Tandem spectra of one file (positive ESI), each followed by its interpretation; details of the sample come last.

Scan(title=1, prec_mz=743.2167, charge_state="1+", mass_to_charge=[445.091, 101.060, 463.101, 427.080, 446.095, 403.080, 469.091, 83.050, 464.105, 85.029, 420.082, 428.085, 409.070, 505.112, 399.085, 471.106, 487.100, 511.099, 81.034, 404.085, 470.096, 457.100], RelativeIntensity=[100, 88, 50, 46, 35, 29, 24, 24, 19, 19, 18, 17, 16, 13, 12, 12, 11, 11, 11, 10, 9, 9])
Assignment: Fragments with one fitting formula: 101.060 C5H9O2+, 85.029 C4H5O2+, 83.050 C5H7O+, 81.034 C5H5O+. Elutes at 200 s.

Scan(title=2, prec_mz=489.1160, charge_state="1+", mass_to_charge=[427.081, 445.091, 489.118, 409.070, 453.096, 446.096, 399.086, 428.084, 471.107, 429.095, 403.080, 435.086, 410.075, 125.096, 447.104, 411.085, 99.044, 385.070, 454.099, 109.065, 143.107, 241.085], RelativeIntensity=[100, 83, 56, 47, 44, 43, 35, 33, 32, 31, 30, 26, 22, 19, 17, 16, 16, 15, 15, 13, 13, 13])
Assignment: Neutral losses: H2O to 471.107, 2 H2O to 453.096, 3 H2O to 435.086, C2H4O2 to 429.095. Fragments with one fitting formula: 143.107 C8H15O2+, 109.065 C7H9O+, 99.044 C5H7O2+. Elutes at 200 s.

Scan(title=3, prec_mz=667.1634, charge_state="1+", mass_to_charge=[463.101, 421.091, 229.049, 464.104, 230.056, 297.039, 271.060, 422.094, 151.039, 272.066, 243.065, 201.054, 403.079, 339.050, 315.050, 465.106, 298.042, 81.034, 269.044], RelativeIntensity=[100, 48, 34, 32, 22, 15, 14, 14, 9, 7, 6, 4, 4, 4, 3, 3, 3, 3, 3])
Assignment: Likely formula C33H30O15 ([M+H]+, ion C33H31O15+). Elutes at 201 s.

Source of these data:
Listed for the study as a whole: Homo sapiens, environmental samples
Acquired on: Orbitrap (Q-Exactive)
Preparation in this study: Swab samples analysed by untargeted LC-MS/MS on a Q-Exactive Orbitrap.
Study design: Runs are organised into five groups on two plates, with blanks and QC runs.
Material: swab
